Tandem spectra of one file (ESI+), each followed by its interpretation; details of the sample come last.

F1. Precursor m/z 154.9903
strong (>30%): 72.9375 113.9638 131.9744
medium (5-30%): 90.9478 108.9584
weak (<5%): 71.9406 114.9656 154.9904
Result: Likely inorganic or metal-containing ion. tR 331 s.

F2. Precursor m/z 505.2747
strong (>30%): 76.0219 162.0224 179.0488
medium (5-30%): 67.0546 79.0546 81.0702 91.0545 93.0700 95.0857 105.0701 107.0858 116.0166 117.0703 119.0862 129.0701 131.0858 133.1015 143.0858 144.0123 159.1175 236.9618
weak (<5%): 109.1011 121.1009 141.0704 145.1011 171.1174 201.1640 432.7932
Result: Tentative composition C27H41N2O5S+. tR 332 s.
Annotated peaks: 171.1174: C13H15+; 162.0224: C5H8NO3S+; 159.1175: C12H15+; 144.0123: C5H6NO2S+; 143.0858: C11H11+; 141.0704: C11H9+; 133.1015: C10H13+; 131.0858: C10H11+; 129.0701: C10H9+; 119.0862: C9H11+; 117.0703: C9H9+; 116.0166: C4H6NOS+; 107.0858: C8H11+; 105.0701: C8H9+; 95.0857: C7H11+; 93.0700: C7H9+; 91.0545: C7H7+; 81.0702: C6H9+; 79.0546: C6H7+; 76.0219: C2H6NS+; 67.0546: C5H7+

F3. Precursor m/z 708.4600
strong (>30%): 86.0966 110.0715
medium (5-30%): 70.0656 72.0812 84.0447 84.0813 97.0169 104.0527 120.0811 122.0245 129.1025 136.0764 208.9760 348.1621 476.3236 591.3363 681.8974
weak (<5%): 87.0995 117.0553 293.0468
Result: By mass alone: 136.0764 C8H10NO+, 120.0811 C8H10N+, 110.0715 C5H8N3+, 86.0966 C5H12N+, 84.0813 C5H10N+, 84.0447 C4H6NO+, 72.0812 C4H10N+, 70.0656 C4H8N+. Possible markers: 120.0811 (phenylalanine immonium), 110.0715 (histidine immonium), 86.0966 (leucine or isoleucine immonium). tR 327 s.

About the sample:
Source: Mus musculus
MS platform: Q Exactive
This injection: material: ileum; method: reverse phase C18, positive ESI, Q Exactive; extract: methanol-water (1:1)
Title: ABX 3D Mouse Plates 1-16
